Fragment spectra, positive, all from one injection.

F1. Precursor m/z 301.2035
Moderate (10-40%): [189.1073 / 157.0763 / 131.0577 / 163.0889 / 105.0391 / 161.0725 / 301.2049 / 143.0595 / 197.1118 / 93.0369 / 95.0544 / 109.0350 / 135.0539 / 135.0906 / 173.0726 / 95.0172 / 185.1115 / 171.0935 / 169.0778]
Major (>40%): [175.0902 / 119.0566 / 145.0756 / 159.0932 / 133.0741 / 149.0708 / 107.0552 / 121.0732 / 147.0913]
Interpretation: Unknown. Observed at 8.6 min.

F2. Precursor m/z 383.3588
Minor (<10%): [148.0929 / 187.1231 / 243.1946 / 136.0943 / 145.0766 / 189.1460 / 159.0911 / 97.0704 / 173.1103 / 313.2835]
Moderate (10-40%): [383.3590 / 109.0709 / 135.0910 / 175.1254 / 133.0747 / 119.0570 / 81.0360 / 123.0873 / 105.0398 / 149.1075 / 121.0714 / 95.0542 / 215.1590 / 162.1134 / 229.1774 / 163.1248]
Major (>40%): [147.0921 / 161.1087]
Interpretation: By mass alone: 149.1075 C9H13N2+. Observed at 10.5 min.

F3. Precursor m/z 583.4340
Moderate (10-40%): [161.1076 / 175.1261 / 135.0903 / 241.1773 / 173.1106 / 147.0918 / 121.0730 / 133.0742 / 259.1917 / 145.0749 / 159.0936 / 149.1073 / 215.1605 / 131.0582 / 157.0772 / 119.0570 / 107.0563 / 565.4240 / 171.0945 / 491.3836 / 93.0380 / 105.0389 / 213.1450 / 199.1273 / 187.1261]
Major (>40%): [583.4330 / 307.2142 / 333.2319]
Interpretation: By mass alone: 161.1076 C10H13N2+, 149.1073 C9H13N2+. Observed at 8.5 min.

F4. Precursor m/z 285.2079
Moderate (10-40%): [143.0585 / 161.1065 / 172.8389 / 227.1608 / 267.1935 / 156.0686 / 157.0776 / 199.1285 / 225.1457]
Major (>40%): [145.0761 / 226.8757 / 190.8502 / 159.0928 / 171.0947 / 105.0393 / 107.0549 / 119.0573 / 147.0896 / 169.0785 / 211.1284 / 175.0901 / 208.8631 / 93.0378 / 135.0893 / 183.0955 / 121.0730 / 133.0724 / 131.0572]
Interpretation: Unknown. Observed at 12.5 min.

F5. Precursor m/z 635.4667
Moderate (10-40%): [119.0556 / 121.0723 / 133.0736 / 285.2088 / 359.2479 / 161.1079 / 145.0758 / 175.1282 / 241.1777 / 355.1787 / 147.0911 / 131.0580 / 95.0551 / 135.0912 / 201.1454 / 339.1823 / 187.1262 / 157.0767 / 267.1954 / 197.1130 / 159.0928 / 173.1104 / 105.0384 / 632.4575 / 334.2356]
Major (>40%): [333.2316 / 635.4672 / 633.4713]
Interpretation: By mass alone: 135.0912 C8H11N2+. Observed at 8.9 min.

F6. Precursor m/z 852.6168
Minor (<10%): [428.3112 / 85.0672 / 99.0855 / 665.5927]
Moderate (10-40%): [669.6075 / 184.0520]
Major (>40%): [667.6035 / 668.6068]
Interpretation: Ion formula probably C48H87NO9P+. Observed at 12.2 min.
Fragment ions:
667.6035: C45H79O3+ (C3H8NO6P lost)

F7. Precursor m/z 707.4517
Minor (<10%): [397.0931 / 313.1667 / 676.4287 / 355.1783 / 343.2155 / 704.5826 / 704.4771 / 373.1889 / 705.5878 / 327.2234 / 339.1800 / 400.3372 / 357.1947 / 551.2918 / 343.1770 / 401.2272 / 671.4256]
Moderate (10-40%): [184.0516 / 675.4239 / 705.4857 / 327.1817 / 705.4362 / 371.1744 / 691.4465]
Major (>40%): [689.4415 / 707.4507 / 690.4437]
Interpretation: Precursor loses H2O to 689.4415, CH4O to 675.4239. Observed at 8.8 min.

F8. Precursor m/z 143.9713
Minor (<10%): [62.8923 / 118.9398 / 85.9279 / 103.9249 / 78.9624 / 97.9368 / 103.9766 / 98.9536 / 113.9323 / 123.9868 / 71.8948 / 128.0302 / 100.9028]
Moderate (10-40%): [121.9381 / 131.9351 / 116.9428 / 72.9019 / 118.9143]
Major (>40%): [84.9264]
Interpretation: Likely inorganic or metal-containing ion. Observed at 12.3 min.

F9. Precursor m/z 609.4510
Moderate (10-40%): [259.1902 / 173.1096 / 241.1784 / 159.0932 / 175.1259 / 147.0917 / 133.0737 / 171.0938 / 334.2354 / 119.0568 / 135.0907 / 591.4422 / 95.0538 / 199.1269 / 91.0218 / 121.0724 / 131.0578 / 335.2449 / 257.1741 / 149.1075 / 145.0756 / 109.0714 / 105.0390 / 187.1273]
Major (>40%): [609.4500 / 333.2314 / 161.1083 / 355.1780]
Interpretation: By mass alone: 149.1075 C9H13N2+. Observed at 8.7 min.

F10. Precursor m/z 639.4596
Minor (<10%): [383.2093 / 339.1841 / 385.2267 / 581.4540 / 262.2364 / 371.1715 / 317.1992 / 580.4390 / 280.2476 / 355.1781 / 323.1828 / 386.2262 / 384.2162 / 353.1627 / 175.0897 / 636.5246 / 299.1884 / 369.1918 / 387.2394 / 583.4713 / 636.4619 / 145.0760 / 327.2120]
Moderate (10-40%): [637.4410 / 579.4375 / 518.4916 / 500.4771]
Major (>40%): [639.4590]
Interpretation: Precursor loses C2H4O2 to 579.4375. Observed at 10.0 min.

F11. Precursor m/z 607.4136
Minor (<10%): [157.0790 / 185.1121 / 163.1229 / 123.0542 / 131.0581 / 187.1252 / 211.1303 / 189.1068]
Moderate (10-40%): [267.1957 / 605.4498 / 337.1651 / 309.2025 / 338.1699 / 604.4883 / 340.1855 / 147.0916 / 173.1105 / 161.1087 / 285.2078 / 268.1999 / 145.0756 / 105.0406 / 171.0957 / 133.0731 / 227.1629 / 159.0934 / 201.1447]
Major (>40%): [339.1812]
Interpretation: By mass alone: 163.1229 C10H15N2+. Observed at 9.9 min.

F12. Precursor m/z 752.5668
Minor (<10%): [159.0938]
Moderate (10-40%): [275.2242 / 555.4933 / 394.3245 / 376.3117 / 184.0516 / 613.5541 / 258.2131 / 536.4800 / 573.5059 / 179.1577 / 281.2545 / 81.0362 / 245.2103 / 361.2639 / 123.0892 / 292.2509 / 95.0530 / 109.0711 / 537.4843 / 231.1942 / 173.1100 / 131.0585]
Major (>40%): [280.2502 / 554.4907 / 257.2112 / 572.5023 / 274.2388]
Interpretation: Precursor loses C6H12O6 to 572.5023. Observed at 9.3 min.

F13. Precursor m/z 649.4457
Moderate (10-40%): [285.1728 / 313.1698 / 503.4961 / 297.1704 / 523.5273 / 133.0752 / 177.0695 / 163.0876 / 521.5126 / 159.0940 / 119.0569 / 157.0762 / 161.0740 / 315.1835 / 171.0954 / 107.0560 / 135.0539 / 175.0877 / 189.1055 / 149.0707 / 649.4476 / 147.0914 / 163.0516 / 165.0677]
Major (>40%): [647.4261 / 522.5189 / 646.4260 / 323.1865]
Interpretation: No annotation. Observed at 8.8 min.

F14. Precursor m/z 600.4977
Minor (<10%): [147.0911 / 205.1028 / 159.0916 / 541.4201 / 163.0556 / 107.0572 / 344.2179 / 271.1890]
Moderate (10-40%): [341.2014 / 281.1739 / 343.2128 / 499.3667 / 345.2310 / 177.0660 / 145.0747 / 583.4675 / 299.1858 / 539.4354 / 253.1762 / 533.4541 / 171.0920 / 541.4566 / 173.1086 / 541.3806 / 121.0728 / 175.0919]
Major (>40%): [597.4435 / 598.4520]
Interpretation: By mass alone: 171.0920 C11H11N2+. Observed at 10.3 min.

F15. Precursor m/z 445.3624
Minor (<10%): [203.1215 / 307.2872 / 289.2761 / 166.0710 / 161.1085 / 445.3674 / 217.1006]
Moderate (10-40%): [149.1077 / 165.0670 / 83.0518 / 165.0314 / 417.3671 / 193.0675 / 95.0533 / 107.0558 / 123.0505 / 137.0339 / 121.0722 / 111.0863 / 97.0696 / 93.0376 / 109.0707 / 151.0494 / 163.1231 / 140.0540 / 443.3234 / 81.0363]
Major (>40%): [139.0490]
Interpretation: Precursor loses CO to 417.3671. By mass alone: 163.1231 C10H15N2+, 149.1077 C9H13N2+. Observed at 10.5 min.

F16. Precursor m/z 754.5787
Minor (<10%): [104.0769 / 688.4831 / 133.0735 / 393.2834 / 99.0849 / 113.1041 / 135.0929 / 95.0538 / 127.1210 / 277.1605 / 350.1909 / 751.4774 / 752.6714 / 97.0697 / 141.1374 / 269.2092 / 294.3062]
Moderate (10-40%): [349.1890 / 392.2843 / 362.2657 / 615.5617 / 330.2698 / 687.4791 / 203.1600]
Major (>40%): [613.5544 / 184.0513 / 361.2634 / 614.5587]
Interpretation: A weak lead: PE O-38:4, C43H80NO7P, [M+H]+. Observed at 9.1 min.

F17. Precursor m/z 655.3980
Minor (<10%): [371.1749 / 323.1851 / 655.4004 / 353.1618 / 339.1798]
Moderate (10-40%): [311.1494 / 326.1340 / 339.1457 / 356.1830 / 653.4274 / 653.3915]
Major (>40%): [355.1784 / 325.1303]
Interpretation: Ion formula probably C40H56NaO6+. This spectrum alone may not be enough to confirm it. Much of the strong signal is not assigned to this ion. Observed at 9.1 min.

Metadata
Sample origin: Lobophytum sp.
Instrument: maXis
Material: soft coral extract
Study: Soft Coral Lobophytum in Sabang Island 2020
